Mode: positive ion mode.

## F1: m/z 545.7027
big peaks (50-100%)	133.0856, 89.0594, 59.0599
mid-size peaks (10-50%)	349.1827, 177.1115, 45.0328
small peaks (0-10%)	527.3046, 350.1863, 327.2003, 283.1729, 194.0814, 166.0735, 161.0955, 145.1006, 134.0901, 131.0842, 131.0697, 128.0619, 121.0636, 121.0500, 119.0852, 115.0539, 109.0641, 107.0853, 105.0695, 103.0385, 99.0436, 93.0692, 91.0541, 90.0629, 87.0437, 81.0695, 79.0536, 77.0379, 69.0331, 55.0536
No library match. No confident formula. Low-mass fragments fit 89.0594 C4H9O2+, 87.0437 C4H7O2+. Eluted at 7.7 min.

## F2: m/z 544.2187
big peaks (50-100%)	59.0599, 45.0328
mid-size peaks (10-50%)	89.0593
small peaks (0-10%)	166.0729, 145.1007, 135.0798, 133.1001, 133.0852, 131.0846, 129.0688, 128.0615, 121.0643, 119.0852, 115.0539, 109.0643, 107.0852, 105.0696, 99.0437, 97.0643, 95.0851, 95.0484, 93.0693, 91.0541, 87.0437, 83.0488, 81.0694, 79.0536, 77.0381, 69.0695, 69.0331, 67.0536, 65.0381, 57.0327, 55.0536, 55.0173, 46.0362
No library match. No confident formula. Low-mass fragments fit 91.0541 C7H7+, 89.0593 C4H9O2+. Eluted at 7.7 min.

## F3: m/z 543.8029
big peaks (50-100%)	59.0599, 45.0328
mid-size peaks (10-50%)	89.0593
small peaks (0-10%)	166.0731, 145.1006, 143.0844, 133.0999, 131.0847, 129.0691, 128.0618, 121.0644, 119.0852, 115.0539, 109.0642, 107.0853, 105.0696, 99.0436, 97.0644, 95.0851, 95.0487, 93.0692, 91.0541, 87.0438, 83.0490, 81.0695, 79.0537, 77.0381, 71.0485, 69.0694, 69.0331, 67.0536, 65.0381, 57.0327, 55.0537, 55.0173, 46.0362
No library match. No confident formula. Low-mass fragments fit 91.0541 C7H7+, 89.0593 C4H9O2+, 59.0599 C2H7N2+. Eluted at 7.7 min.

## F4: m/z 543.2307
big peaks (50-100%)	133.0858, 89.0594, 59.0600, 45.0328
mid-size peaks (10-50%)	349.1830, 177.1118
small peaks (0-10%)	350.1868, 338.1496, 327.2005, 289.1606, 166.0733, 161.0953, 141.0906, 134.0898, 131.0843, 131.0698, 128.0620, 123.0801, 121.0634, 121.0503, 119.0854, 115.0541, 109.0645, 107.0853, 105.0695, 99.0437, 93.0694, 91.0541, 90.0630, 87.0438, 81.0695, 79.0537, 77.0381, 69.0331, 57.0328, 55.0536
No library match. Ranked ion formulas (unconfirmed): C26H36N2NaO9+ (73% of fragment height). Low-mass fragments fit 89.0594 C4H9O2+, 87.0438 C4H7O2+, 59.0600 C2H7N2+. Eluted at 7.7 min.

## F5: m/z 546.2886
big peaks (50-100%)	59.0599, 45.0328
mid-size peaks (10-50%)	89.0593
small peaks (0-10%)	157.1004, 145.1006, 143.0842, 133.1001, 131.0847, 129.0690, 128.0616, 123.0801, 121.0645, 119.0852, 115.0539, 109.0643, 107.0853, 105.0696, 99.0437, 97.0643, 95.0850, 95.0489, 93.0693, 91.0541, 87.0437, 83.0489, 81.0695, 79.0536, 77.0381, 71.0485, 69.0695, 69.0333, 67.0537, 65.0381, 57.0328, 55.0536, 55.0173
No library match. No confident formula. Low-mass fragments fit 105.0696 C8H9+, 91.0541 C7H7+, 89.0593 C4H9O2+. Eluted at 7.7 min.

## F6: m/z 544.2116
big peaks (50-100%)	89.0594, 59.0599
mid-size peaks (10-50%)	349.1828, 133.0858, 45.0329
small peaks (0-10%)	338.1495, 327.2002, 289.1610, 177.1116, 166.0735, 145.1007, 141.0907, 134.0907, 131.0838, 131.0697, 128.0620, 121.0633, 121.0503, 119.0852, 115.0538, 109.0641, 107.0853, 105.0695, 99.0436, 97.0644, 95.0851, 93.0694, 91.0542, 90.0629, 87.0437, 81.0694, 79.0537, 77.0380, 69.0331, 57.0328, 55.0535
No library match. No confident formula. Low-mass fragments fit 91.0542 C7H7+, 89.0594 C4H9O2+, 87.0437 C4H7O2+, 59.0599 C2H7N2+. Eluted at 7.7 min.

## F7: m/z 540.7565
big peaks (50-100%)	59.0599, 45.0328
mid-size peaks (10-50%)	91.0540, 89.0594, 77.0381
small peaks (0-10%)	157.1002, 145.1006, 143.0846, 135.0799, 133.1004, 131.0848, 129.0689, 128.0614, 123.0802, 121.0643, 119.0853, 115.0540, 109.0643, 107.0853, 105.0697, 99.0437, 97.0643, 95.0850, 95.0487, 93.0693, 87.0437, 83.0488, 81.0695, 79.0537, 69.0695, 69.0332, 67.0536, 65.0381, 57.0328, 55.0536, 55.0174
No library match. No confident formula. Low-mass fragments fit 119.0853 C9H11+, 115.0540 C9H7+, 107.0853 C8H11+, 105.0697 C8H9+, 91.0540 C7H7+, 89.0594 C4H9O2+, 81.0695 C6H9+. Eluted at 7.7 min.

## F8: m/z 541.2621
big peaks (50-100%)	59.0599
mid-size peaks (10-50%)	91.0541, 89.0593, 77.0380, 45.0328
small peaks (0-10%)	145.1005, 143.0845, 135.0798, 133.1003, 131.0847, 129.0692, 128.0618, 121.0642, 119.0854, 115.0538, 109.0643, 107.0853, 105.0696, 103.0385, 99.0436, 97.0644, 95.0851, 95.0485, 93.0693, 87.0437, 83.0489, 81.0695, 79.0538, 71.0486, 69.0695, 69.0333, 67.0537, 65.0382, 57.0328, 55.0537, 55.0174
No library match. No confident formula. Low-mass fragments fit 119.0854 C9H11+, 115.0538 C9H7+, 107.0853 C8H11+, 105.0696 C8H9+, 91.0541 C7H7+, 89.0593 C4H9O2+, 87.0437 C4H7O2+, 81.0695 C6H9+, 65.0382 C5H5+. Eluted at 7.7 min.

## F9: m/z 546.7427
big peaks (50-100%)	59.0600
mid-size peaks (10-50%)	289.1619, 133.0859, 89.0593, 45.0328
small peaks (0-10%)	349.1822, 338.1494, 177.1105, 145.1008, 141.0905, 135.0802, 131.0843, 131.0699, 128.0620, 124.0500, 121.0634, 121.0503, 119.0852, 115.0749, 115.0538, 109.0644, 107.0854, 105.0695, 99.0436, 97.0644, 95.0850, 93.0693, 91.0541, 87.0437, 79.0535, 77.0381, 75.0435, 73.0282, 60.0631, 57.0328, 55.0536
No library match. No confident formula. Low-mass fragments fit 91.0541 C7H7+, 89.0593 C4H9O2+, 59.0600 C2H7N2+. Eluted at 7.7 min.

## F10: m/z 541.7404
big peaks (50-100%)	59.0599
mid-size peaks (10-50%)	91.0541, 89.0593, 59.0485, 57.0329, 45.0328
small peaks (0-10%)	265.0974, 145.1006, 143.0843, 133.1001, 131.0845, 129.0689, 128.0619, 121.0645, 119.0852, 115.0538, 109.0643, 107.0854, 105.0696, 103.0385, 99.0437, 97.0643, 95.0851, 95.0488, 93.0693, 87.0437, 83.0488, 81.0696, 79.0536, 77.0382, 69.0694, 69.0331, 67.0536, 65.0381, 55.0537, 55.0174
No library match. No confident formula. Low-mass fragments fit 119.0852 C9H11+, 107.0854 C8H11+, 105.0696 C8H9+, 99.0437 C5H7O2+, 91.0541 C7H7+, 89.0593 C4H9O2+, 87.0437 C4H7O2+, 81.0696 C6H9+, 77.0382 C6H5+. Eluted at 7.8 min.

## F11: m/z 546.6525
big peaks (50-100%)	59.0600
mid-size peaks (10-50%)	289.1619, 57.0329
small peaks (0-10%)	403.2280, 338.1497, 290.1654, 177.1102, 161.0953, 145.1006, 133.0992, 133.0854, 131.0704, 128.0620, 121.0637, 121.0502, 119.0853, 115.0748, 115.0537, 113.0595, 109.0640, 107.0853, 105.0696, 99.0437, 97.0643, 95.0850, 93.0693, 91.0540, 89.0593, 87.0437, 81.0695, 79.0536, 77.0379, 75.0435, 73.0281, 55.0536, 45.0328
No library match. No confident formula. Low-mass fragments fit 131.0704 C6H11O3+, 91.0540 C7H7+, 87.0437 C4H7O2+, 59.0600 C2H7N2+. Eluted at 7.8 min.

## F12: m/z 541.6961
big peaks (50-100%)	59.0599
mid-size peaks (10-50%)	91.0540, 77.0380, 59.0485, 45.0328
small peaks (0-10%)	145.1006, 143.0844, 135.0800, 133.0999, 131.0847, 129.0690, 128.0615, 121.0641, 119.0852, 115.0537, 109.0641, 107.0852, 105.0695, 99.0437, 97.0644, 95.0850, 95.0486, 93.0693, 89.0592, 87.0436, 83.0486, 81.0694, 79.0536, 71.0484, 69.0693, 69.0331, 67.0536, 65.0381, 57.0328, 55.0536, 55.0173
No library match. No confident formula. Low-mass fragments fit 119.0852 C9H11+, 107.0852 C8H11+, 105.0695 C8H9+, 99.0437 C5H7O2+, 91.0540 C7H7+, 87.0436 C4H7O2+, 69.0331 C4H5O+. Eluted at 7.8 min.

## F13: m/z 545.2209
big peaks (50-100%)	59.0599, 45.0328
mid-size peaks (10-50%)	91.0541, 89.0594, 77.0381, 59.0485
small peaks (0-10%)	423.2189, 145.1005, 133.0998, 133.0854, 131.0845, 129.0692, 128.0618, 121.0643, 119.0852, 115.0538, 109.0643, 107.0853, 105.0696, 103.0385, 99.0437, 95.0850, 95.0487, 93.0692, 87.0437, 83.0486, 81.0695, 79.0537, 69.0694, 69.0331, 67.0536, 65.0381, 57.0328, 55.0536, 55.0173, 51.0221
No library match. No confident formula. Low-mass fragments fit 119.0852 C9H11+, 115.0538 C9H7+, 107.0853 C8H11+, 105.0696 C8H9+, 91.0541 C7H7+, 89.0594 C4H9O2+, 87.0437 C4H7O2+, 81.0695 C6H9+, 69.0331 C4H5O+. Eluted at 7.9 min.

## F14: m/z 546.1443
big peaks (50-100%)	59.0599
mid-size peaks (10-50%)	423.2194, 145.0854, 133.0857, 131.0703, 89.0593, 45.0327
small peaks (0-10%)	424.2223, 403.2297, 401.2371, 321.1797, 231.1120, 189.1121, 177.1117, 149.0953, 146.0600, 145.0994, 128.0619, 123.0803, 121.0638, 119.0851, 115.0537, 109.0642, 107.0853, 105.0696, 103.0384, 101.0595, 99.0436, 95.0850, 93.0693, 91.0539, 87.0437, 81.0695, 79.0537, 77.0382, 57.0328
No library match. Ranked ion formulas (unconfirmed): C21H25N5NaO11+ (66% of fragment height). Low-mass fragments fit 131.0703 C6H11O3+, 105.0696 C8H9+, 101.0595 C5H9O2+, 91.0539 C7H7+, 89.0593 C4H9O2+, 87.0437 C4H7O2+, 59.0599 C2H7N2+. Eluted at 7.9 min.

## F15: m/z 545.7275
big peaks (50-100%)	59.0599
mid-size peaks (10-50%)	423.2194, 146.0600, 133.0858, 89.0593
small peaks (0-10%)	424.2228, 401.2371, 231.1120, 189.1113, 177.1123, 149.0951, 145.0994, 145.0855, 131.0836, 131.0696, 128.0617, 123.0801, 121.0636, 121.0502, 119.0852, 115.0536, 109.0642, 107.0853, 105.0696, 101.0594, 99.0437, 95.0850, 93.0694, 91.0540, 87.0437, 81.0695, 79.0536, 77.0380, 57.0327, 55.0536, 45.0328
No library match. No confident formula. Low-mass fragments fit 105.0696 C8H9+, 101.0594 C5H9O2+, 91.0540 C7H7+, 89.0593 C4H9O2+, 87.0437 C4H7O2+. Eluted at 7.9 min.

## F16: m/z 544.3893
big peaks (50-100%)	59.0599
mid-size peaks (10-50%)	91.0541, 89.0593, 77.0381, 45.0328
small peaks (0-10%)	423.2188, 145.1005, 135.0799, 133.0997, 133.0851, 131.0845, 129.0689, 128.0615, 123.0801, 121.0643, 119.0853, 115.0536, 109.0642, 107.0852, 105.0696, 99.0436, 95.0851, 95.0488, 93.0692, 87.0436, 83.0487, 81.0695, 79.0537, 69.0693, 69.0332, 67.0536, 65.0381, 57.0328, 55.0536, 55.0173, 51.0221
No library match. No confident formula. Low-mass fragments fit 119.0853 C9H11+, 107.0852 C8H11+, 105.0696 C8H9+, 91.0541 C7H7+, 81.0695 C6H9+, 69.0332 C4H5O+. Eluted at 7.9 min.

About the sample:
Source given for the study: Water
Study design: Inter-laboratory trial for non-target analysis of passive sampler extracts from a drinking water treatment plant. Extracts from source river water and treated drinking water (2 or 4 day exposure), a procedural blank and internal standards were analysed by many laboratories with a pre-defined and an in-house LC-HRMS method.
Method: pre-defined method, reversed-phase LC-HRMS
Material: river water passive sampler extract
MassIVE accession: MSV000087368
